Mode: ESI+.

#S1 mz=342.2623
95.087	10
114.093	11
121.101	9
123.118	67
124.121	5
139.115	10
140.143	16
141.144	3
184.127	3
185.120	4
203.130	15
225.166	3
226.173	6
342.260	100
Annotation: Small ions: 140.143 C9H18N+, 123.118 C9H15+, 121.101 C9H13+. Formula: undetermined. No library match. RT = 3.9 min

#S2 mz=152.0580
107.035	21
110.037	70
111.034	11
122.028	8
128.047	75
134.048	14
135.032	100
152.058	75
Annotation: Mass differences fit NH3 to 135.032, H2O to 134.048. Formula: undetermined. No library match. RT = 0.3 min

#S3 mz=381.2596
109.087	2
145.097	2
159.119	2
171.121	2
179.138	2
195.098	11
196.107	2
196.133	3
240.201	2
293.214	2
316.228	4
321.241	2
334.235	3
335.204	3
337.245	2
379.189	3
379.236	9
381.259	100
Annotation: Best ion formula, uncertain: C20H38NaO5+. This ion alone may not settle the call. RT = 5.2 min

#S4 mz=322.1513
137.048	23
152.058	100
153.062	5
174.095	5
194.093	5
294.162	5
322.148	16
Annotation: C14H20N5O4+; most likely C14H19N5O4 as [M+H]+. No structure assigned. A better scan would help confirm this. RT = 3.2 min.
Chance of each structure for C14H19N5O4 [M+H]+: O=C(O)CCCCCCCC(=O)Nc1nc2[nH]cnc2c(=O)[nH]1 (in silico) (19%); none of these (81%)
Assigned peaks: 194.093 C9H12N3O2+; 322.148 precursor

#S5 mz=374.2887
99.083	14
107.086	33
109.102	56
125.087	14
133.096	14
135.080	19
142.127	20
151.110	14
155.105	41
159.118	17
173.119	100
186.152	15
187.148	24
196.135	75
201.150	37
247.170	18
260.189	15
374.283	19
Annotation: Candidate ion formulas, none certain: C20H40NO5+ (score 0.53, explains 61%). Under C20H40NO5+: peaks explained: 201.150 C11H21O3+, 196.135 C11H18NO2+, 187.148 C14H19+, 155.105 C9H15O2+, 151.110 C10H15O+, 135.080 C9H11O+, 109.102 C8H13+, 107.086 C8H11+. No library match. RT = 4.5 min

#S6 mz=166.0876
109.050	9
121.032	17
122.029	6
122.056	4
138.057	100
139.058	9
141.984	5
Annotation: Best ion formula, uncertain: C9H12NO2+. A better scan would help confirm this. Much of the strong signal is not assigned to this ion. RT = 2.8 min

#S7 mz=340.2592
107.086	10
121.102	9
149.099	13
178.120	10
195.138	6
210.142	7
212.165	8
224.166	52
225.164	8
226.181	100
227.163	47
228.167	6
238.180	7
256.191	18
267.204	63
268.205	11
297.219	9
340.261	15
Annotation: Small ions: 121.102 C9H13+, 107.086 C8H11+. Candidate ion formulas, none certain: C18H34N3O3+ (score 0.31, explains 83%). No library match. RT = 3.7 min

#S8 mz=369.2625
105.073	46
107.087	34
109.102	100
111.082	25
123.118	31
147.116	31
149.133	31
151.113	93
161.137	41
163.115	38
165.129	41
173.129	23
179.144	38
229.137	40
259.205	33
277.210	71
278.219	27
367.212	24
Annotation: Best ion formula, uncertain: C21H37O5+. RT = 4.2 min

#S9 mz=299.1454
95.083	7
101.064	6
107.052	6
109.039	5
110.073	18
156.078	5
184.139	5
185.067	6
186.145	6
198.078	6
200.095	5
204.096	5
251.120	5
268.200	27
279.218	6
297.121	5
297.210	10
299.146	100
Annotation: Composition C13H24NaO6+; not identified further. This ion alone may not settle the call. RT = 3.9 min

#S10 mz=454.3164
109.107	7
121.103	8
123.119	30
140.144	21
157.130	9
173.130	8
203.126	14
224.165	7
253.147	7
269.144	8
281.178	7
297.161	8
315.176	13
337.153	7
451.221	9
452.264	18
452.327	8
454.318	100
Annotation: Best ion formula, uncertain: C25H44NO6+. This ion alone may not settle the call. RT = 4.7 min

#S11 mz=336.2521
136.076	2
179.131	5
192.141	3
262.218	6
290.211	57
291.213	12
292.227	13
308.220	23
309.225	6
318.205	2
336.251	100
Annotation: Best ion formula, uncertain: C20H34NO3+. RT = 4.6 min.
Assigned peaks: 136.076 C8H10NO+; 262.218 C17H28NO+ (loss of C3H6O2); 290.211 C18H28NO2+ (loss of C2H6O); 292.227 C18H30NO2+ (loss of C2H4O); 308.220 C18H30NO3+ (loss of C2H4); 336.251 precursor

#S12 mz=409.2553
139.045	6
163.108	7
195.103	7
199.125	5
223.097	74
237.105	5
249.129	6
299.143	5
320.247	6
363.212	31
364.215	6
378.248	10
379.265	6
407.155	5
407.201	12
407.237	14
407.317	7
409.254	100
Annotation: Mass differences fit C2H6O to 363.212. Formula: undetermined. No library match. RT = 5.0 min

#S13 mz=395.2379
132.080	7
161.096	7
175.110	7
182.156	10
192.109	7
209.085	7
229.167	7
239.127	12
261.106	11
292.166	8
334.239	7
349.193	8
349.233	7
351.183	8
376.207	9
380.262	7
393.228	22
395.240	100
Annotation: Mass differences fit CH2O2 to 349.233. Formula: undetermined. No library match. RT = 4.6 min

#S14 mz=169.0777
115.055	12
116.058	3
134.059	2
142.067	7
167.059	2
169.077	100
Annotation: Mass differences fit HCN to 142.067. Small ions: 115.055 C9H7+. Formula: undetermined. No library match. RT = 2.6 min

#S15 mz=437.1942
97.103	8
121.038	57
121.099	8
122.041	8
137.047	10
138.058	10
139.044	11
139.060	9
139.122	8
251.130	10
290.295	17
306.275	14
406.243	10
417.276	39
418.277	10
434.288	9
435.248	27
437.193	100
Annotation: Best ion formula, uncertain: C24H30NaO6+. A better scan would help confirm this. RT = 5.4 min

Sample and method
Source given for the study: animalia
MS platform: maXis
Preparation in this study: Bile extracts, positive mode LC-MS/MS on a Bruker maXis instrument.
Material: bile
Method: positive mode LC-MS/MS, maXis
Title: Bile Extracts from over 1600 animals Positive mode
